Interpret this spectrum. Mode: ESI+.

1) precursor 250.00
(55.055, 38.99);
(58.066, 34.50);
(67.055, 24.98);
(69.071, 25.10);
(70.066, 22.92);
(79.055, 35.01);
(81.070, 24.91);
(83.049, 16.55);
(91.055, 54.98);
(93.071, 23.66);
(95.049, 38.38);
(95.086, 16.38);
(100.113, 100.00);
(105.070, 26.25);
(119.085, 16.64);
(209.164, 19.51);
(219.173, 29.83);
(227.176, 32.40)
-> Fragments with one fitting formula: 95.049 C6H7O+, 83.049 C5H7O+. Retention time: 3.3 min.

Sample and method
Species named by the depositors: Water
Study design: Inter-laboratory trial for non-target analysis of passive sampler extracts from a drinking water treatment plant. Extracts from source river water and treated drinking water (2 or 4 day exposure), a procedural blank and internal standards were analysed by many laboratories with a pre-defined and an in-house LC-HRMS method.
Material: river water passive sampler extract
Method: in-house method, reversed-phase LC-HRMS
MassIVE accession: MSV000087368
